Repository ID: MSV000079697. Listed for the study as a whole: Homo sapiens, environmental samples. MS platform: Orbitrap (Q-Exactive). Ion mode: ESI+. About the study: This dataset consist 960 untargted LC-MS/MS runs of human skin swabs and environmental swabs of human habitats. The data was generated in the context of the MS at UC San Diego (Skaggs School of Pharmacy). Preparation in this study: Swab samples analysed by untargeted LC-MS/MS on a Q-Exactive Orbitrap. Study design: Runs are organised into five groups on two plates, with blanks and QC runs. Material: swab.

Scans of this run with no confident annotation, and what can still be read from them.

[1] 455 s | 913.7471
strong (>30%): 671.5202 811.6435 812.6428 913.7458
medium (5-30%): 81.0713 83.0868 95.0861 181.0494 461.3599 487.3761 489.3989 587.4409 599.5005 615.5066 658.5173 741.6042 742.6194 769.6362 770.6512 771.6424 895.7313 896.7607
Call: Ion formula probably C55H102NaO8+. A better scan would help confirm this.

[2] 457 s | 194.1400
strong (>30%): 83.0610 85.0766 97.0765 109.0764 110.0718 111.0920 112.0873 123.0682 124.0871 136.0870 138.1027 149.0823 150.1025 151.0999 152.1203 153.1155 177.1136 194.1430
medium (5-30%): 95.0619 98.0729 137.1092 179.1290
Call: Neutral losses: NH3 to 177.1136, C2H7N to 149.0823. Candidate ion formulas, none certain: C9H16N5+ 0.88. Top candidate: [M+H]+ of C9H15N5. Under C9H16N5+: fragments: 150.1025 C8H12N3+, 149.0823 C7H9N4+, 138.1027 C7H12N3+, 136.0870 C7H10N3+, 124.0871 C6H10N3+, 112.0873 C5H10N3+, 111.0920 C6H11N2+, 110.0718 C5H8N3+, 109.0764 C6H9N2+, 97.0765 C5H9N2+, 85.0766 C4H9N2+, 83.0610 C4H7N2+. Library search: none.

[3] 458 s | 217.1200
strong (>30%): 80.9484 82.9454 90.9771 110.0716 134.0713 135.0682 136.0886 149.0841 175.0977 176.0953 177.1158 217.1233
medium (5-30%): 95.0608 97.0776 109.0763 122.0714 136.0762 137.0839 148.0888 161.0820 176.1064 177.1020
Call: Fragments with one fitting formula: 134.0713 C7H8N3+, 122.0714 C6H8N3+, 109.0763 C6H9N2+, 95.0608 C5H7N2+. No formula scored well. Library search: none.

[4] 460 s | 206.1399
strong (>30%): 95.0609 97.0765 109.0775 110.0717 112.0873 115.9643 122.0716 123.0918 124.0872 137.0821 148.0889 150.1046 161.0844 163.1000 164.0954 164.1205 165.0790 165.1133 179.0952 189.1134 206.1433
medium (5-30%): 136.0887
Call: Neutral losses: NH3 to 189.1134. Fragments with one fitting formula: 137.0821 C6H9N4+, 124.0872 C6H10N3+, 97.0765 C5H9N2+, 95.0609 C5H7N2+. No formula scored well. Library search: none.

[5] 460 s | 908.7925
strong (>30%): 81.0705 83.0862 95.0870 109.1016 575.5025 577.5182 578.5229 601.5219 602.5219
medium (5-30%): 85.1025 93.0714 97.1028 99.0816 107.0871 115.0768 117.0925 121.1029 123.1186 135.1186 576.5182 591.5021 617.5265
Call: Ion formula probably C55H106NO8+. This ion alone may not settle the call.

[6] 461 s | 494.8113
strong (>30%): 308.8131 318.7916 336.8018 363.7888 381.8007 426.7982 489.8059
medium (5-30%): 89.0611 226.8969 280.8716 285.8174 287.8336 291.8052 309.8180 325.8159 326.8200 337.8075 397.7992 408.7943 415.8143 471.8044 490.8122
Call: Likely inorganic or metal-containing ion.

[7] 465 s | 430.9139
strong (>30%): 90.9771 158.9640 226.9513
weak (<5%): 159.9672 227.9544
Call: Reads as salt cluster ion (C6H6O12Na7+).

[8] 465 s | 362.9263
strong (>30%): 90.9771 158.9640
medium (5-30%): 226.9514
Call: Reads as salt cluster ion (C5H5O10Na6+).
